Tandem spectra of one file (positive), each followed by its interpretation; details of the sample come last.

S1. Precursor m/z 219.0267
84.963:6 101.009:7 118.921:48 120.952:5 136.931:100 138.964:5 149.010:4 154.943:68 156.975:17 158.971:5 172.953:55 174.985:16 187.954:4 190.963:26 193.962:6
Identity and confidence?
Likely inorganic or metal-containing ion. Estimated probability 0.80. Elutes at 0.3 min.

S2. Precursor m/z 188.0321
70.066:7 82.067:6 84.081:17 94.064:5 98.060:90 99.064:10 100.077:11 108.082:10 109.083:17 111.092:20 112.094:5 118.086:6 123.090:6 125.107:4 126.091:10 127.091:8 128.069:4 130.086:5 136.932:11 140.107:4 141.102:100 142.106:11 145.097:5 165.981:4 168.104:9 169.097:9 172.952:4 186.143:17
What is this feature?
No confident match or formula. Elutes at 0.3 min.

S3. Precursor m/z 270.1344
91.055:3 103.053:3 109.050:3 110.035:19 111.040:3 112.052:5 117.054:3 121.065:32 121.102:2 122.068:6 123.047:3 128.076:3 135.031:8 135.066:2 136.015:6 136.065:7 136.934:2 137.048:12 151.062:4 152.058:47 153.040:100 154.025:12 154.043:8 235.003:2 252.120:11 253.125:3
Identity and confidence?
Ion formula probably C13H20NO5+. This scan alone may not settle the call. Much of the strong signal is not assigned to this ion. Elutes at 0.5 min.

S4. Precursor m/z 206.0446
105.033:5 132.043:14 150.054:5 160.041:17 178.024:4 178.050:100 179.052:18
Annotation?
[M+H]+ of C10H7NO4, probably xanthurenic acid, O=C(O)c1cc(O)c2cccc(O)c2n1. This scan alone may not settle the call. Estimated probability 0.70. Elutes at 1.0 min.
Candidates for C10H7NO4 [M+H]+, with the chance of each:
- xanthurenic acid, O=C(O)c1cc(O)c2cccc(O)c2n1, p=0.70
- none of these, p=0.30
Peak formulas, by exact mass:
- 105.033 C7H5O+
- 150.054 C8H8NO2+ (loss of C2O2)
- 178.050 C9H8NO3+ (loss of CO)

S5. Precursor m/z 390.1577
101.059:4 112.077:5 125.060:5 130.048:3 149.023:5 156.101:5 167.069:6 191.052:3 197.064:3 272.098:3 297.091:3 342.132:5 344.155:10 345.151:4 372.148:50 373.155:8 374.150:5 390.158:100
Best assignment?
Precursor loses H2O to 372.148. Small ions: 112.077 C6H10NO+. Elutes at 1.0 min.

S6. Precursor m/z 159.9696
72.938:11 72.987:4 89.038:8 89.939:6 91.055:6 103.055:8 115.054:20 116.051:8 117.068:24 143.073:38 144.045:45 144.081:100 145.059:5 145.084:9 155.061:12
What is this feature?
Unknown. Elutes at 1.5 min.

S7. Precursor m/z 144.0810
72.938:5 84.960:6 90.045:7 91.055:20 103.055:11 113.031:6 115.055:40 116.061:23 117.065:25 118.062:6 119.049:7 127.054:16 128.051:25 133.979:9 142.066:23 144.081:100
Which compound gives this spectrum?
Composition C10H10N+; not identified further. This scan alone may not settle the call. Elutes at 1.5 min.

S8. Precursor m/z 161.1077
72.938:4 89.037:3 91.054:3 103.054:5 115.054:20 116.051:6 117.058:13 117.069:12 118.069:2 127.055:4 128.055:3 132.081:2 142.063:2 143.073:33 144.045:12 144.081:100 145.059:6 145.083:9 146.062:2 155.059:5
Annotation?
[M+H]+ of C10H12N2, probably Tryptamine, NCCc1c[nH]c2ccccc12. Estimated probability 0.82. Elutes at 1.5 min.
Candidates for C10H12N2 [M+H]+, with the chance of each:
- Tryptamine, NCCc1c[nH]c2ccccc12, p=0.82
- none of these, p=0.18
Peak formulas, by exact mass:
- 103.054 C8H7+ (loss of C2H6N2)
- 115.054 C9H7+ (loss of CH6N2)
- 117.058 C8H7N+•
- 143.073 C10H9N+•
- 144.081 C10H10N+ (loss of NH3)

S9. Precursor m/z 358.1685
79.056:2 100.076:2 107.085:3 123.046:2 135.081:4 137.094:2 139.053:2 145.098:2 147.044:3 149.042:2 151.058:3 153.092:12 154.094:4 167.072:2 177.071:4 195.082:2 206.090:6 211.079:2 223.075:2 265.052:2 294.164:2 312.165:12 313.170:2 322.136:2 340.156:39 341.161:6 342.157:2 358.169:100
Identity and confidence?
Ion formula probably C18H21FN5O2+. This scan alone may not settle the call. Estimated probability 0.74. Elutes at 3.0 min.
Peak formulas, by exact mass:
- 79.056 C3H8FO+
- 100.076 C5H10NO+
- 107.085 C8H11+
- 139.053 C11H7+
- 145.098 C6H13N2O2+
- 147.044 C9H7O2+
- 153.092 C9H13O2+
- 195.082 C11H12FO2+
- 340.156 C18H19FN5O+ (loss of H2O)
- 358.169 C18H21FN5O2+ precursor

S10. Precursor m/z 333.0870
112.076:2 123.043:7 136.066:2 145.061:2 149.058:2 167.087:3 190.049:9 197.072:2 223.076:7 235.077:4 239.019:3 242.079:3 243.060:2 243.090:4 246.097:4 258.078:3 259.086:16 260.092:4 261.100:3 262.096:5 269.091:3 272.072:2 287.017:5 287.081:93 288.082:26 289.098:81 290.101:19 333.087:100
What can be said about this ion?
Ion C19H13N2O4+, likely [M+H]+ of C19H12N2O4; structure open. Estimated probability 0.84. Elutes at 3.0 min.
Candidates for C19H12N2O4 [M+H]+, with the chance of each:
- O=C(O)C1=C2C(O)=Nc3cccc(c32)C2(C1)C(O)=Nc1ccccc12, p=0.13
- O=C(O)c1c2[nH]c3ccc(O)cc3c2cc2[nH]c3ccc(O)cc3c12, p=0.07
- none of these, p=0.80
Peak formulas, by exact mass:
- 223.076 C15H11O2+
- 259.086 C17H11N2O+ (loss of C2H2O3)
- 287.081 C18H11N2O2+ (loss of CH2O2)
- 289.098 C18H13N2O2+ (loss of CO2)
- 333.087 C19H13N2O4+ precursor

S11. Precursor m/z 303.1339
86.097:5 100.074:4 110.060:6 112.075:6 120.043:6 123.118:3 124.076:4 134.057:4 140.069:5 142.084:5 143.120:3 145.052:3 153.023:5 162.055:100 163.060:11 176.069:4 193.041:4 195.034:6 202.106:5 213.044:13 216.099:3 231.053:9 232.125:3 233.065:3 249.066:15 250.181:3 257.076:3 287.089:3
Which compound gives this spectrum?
Ion C16H19N2O4+, likely [M+H]+ of C16H18N2O4; structure open. Estimated probability 0.80. Elutes at 3.2 min.
Peak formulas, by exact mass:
- 86.097 C5H12N+
- 110.060 C6H8NO+
- 112.075 C6H10NO+
- 162.055 C9H8NO2+

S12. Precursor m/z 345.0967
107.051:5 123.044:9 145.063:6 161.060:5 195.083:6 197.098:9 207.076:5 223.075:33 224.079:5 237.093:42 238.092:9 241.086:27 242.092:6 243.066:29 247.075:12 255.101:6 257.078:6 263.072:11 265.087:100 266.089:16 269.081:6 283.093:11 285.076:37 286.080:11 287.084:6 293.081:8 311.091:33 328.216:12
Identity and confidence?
Ion formula probably C18H17O7+. Another ion of the same compound would help confirm this. Estimated probability 0.87. Elutes at 3.2 min.
Peak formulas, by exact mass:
- 161.060 C10H9O2+
- 223.075 C15H11O2+
- 241.086 C15H13O3+
- 243.066 C14H11O4+
- 247.075 C17H11O2+ (loss of CH6O5)
- 255.101 C16H15O3+ (loss of C2H2O4)
- 265.087 C17H13O3+ (loss of CH4O4)
- 269.081 C16H13O4+ (loss of C2H4O3)
- 285.076 C16H13O5+ (loss of C2H4O2)

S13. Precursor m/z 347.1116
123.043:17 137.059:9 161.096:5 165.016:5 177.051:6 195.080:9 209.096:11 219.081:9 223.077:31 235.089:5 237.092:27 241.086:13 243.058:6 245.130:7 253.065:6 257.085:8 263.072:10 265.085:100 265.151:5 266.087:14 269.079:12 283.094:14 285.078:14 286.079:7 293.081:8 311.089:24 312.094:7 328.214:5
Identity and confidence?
Ion formula probably C18H19O7+. Another ion of the same compound would help confirm this. Estimated probability 0.58. Elutes at 3.3 min.
Peak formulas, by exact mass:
- 161.096 C11H13O+
- 209.096 C15H13O+
- 219.081 C16H11O+
- 237.092 C16H13O2+
- 241.086 C15H13O3+
- 263.072 C17H11O3+ (loss of CH8O4)
- 265.085 C17H13O3+ (loss of CH6O4)
- 285.078 C16H13O5+ (loss of C2H6O2)
- 293.081 C18H13O4+ (loss of 3 H2O)

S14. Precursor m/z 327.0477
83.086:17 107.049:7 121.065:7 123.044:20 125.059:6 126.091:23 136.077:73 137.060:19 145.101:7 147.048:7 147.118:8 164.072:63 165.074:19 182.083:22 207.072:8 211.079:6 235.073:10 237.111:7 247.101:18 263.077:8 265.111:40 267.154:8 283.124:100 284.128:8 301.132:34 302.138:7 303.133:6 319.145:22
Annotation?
Composition C15H12NaO7+; not identified further. Another ion of the same compound would help confirm this. Much of the strong signal is not assigned to this ion. Elutes at 3.3 min.

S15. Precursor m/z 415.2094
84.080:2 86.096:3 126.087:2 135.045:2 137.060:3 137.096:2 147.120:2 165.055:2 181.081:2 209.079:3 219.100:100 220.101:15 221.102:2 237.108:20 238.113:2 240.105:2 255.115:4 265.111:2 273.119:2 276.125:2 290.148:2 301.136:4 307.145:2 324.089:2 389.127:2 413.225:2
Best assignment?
[2M+Na]+ of C11H16O3, probably Loliolide, CC1(C)CC(O)CC2(C)OC(=O)C=C12. Another ion of the same compound would help confirm this. Estimated probability 0.82. Elutes at 3.4 min.
Peak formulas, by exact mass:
- 219.100 C11H16NaO3+

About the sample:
Organism: Ceratotherium simum simum
Instrument: maXis
Preparation in this study: Fecal extracts from a standard methanol extraction; C18 reversed-phase UHPLC with positive-mode LC-MS/MS on a Bruker maXis Impact.
Study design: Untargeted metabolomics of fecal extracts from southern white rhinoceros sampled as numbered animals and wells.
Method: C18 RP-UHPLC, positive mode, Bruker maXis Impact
Material: feces
Extract: methanol
Data set: SD Zoo - TheWilds - Maxis
Accession: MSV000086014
